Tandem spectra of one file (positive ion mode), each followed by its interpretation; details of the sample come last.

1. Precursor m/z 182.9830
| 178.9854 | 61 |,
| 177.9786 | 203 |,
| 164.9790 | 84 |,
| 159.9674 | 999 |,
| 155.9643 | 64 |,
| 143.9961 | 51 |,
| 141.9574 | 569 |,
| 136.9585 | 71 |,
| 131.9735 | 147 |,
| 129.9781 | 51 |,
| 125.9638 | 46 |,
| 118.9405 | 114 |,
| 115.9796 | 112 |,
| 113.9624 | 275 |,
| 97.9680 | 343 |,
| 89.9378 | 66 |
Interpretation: Reads as inorganic or metal-containing ion. It comes off at 1.2 min.

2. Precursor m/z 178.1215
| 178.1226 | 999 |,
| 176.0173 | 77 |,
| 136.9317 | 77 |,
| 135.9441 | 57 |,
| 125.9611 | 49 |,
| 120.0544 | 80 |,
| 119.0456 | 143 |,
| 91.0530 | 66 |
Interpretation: The ion is C11H16NO+. This scan alone may not settle the call. It comes off at 1.8 min.

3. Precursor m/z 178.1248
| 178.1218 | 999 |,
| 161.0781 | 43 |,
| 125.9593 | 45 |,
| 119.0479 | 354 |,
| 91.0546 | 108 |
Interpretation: Fragment formulas: 119.0479 C8H7O+, 91.0546 C7H7+. Best ion formula, uncertain: C11H16NO+. It comes off at 2.0 min.

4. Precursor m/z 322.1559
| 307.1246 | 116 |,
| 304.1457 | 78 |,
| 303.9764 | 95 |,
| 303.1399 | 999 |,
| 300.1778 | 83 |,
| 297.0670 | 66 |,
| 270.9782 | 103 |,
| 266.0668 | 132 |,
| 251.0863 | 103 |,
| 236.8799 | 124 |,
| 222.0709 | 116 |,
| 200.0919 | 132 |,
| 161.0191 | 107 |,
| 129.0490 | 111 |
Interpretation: Best ion formula, uncertain: C19H20N3O2+. This scan alone may not settle the call. It comes off at 2.0 min.

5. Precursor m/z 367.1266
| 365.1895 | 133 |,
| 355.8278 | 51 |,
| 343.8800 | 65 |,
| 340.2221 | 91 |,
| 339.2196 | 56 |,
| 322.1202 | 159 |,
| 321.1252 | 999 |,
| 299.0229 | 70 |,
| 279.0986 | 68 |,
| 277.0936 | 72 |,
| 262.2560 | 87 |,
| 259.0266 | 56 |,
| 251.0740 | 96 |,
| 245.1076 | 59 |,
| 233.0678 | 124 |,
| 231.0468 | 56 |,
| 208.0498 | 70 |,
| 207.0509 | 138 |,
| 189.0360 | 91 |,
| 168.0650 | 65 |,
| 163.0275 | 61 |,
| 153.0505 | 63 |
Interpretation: Best ion formula, uncertain: C20H19N2O5+. This scan alone may not settle the call. It comes off at 2.2 min.

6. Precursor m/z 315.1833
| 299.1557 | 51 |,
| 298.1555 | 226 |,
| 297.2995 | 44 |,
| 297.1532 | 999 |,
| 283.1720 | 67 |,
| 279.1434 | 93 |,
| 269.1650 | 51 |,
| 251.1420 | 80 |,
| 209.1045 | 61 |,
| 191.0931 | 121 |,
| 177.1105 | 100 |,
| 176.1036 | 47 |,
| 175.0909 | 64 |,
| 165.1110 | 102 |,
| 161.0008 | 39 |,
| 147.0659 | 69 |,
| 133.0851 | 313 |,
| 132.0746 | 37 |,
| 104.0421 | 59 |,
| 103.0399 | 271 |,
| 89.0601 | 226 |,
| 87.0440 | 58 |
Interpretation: Reads as magnesium adduct ion (MgC15H31O3S+). It comes off at 2.2 min.

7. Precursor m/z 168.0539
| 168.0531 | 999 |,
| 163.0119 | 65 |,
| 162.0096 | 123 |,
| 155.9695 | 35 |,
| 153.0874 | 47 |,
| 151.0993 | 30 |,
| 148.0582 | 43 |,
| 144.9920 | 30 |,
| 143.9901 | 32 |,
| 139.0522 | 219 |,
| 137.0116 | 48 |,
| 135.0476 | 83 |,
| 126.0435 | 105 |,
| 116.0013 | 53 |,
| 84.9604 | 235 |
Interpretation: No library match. No formula scored well. Neutral losses: CH5N to 137.0116, C2H2O to 126.0435. It comes off at 2.2 min.

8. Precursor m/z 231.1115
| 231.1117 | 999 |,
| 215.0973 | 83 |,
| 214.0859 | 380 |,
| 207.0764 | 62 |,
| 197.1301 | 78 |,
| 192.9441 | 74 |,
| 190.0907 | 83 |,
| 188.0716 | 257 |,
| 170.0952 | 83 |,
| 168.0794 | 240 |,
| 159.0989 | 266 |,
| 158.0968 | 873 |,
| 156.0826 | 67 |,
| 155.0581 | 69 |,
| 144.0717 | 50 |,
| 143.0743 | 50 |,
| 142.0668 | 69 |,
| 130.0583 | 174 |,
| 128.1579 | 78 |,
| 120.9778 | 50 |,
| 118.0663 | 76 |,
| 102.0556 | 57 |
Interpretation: Likely Tetrahydroharman-3-carboxylic acid, CC1NC(C(=O)O)Cc2c1[nH]c1ccccc21 (C13H14N2O2, [M+H]+). Class: Harmala alkaloids. This scan alone may not settle the call. It comes off at 2.2 min.
Possible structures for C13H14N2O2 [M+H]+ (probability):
  Tetrahydroharman-3-carboxylic acid, CC1NC(C(=O)O)Cc2c1[nH]c1ccccc21: 0.76
  not listed: 0.24

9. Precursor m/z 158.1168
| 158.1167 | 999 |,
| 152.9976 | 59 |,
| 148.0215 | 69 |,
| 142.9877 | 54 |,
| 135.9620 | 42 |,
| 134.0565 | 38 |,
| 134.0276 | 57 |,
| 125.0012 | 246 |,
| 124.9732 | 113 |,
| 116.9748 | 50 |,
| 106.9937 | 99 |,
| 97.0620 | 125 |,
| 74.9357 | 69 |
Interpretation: The ion is C8H16NO2+. This scan alone may not settle the call. It comes off at 2.3 min.

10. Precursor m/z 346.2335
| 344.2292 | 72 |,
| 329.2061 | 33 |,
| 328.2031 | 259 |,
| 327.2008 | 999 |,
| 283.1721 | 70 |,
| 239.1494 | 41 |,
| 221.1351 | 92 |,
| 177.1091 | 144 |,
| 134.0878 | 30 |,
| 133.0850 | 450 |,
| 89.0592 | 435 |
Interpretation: Tentatively heptaethylene glycol, OCCOCCOCCOCCOCCOCCOCCO (C14H30O8, [M+NH4]+). The selected precursor is its M+2 isotope peak. It comes off at 2.4 min.

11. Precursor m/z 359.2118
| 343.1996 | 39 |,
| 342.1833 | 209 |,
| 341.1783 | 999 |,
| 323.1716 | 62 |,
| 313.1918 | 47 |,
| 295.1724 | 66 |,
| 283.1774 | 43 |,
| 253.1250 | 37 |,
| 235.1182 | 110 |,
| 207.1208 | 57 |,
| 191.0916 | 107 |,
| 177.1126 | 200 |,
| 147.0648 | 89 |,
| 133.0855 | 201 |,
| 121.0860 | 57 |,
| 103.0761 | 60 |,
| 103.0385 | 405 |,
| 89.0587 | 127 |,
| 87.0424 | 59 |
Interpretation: Reads as magnesium adduct ion (MgC17H35O4S+). It comes off at 2.4 min.

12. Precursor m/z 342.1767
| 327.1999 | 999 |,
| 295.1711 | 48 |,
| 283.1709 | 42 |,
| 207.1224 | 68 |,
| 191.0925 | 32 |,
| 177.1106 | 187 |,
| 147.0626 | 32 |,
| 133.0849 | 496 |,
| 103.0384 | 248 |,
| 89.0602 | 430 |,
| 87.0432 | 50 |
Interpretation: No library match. No formula scored well. By mass alone: 103.0384 C4H7O3+, 89.0602 C4H9O2+, 87.0432 C4H7O2+. Often a marker: 89.0602 (polyethylene glycol unit); isomers are possible. It comes off at 2.4 min.

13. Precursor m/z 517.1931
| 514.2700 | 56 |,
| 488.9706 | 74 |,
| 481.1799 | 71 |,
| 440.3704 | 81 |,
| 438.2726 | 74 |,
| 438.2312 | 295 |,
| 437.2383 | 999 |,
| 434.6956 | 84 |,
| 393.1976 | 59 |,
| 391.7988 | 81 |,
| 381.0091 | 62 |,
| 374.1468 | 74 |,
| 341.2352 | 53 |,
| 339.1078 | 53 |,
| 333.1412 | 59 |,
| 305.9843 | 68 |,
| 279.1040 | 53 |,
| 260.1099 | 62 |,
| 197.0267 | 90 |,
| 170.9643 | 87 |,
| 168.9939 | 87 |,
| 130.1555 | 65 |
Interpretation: Best ion formula, uncertain: C18H38NaO13S+. This ion alone may not settle the call. It comes off at 2.4 min.

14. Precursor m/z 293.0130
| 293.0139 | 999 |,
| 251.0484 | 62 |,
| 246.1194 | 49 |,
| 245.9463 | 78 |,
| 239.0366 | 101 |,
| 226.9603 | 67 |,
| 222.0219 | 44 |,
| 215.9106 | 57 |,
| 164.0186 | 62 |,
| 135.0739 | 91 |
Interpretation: The ion is C9H10N4NaO2S2+. This ion alone may not settle the call. It comes off at 2.5 min.

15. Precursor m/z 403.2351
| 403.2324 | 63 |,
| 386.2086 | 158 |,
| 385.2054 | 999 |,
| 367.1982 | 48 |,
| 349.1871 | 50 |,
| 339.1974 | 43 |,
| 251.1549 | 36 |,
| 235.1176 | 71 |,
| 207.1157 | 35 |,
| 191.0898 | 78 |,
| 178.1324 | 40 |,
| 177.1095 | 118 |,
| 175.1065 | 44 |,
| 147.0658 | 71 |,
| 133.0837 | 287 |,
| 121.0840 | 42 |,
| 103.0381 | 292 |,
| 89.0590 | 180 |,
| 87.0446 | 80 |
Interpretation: Reads as magnesium adduct ion (MgC14H36N4O6Na+). It comes off at 2.5 min.

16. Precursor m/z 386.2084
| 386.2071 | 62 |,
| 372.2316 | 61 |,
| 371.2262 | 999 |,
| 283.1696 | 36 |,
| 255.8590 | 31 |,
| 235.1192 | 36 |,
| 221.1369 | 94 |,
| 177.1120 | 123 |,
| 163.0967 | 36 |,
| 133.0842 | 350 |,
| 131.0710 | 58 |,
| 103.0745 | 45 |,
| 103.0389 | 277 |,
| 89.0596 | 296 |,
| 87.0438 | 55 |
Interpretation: Reads as magnesium adduct ion (MgC13H34N2O9+). It comes off at 2.5 min.

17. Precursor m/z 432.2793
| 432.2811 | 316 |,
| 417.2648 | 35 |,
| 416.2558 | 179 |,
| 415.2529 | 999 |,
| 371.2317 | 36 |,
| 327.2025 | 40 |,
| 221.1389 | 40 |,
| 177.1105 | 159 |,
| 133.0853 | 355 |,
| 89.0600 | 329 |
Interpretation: Peaks explained: 415.2529 C18H39O10+, 327.2025 C14H31O8+, 133.0853 C6H13O3+, 89.0600 C4H9O2+. Likely Nonaethylene glycol, OCCOCCOCCOCCOCCOCCOCCOCCOCCO (C18H38O10, [M+NH4]+). Class: Organooxygen compounds. It comes off at 2.6 min.
Possible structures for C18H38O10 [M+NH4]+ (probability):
  Nonaethylene glycol, OCCOCCOCCOCCOCCOCCOCCOCCOCCO: 0.87
  not listed: 0.13

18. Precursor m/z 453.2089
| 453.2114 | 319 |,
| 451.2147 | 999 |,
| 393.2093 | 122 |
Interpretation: The ion is C18H38KO10+. This ion alone may not settle the call. Much of the strong signal is not assigned to this ion. It comes off at 2.6 min.

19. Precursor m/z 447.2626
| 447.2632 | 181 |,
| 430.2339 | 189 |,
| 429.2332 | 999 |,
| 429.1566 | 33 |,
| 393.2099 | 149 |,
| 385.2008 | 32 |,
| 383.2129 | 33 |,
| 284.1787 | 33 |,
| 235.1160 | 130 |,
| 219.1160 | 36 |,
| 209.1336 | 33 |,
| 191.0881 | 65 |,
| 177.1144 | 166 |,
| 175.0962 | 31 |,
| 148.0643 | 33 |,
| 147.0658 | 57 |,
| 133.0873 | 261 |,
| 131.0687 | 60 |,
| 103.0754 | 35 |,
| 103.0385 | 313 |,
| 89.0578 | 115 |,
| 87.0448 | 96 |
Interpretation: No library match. No formula scored well. By mass alone: 103.0385 C4H7O3+, 87.0448 C4H7O2+. It comes off at 2.6 min.

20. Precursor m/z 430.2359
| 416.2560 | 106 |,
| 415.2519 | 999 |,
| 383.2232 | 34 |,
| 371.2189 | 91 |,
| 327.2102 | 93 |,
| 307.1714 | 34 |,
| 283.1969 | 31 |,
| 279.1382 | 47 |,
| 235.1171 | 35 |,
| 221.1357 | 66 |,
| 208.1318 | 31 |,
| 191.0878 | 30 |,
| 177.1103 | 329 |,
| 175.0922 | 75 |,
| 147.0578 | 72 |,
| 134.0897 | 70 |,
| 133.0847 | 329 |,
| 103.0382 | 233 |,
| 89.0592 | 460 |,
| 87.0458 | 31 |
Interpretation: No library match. No formula scored well. By mass alone: 103.0382 C4H7O3+, 89.0592 C4H9O2+. Often a marker: 89.0592 (polyethylene glycol unit); isomers are possible. It comes off at 2.6 min.

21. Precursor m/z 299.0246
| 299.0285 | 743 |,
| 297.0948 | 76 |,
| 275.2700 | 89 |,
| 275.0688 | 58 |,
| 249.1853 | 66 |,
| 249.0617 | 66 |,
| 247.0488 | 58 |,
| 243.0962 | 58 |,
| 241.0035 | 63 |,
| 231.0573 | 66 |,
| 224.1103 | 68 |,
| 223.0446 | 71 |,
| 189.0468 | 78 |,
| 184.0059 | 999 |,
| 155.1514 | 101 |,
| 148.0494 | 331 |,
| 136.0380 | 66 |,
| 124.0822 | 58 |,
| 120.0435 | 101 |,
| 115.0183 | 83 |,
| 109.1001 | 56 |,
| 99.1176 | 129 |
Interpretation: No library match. No formula scored well. It comes off at 2.7 min.

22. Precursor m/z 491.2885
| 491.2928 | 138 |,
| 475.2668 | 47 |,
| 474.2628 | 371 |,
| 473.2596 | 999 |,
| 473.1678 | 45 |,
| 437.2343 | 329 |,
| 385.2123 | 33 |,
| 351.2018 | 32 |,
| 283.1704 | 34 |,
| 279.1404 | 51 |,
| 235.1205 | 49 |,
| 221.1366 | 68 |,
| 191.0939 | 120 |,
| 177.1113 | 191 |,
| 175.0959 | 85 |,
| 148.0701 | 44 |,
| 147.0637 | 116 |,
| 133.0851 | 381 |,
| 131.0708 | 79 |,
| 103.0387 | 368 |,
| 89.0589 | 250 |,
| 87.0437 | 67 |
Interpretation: Best ion formula, uncertain: C28H44O5P+. The call may need more than this one scan. It comes off at 2.7 min.

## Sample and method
Organism: Homo sapiens
Mass spectrometer: maXis
Preparation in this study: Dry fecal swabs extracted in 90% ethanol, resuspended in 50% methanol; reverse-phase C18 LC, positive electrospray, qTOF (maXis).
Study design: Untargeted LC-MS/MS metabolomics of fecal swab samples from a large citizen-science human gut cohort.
Material: feces
Extract: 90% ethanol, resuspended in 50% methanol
Clinical group: unhealthy (not otherwise specified)
Data set: AmericanGut3K dataset
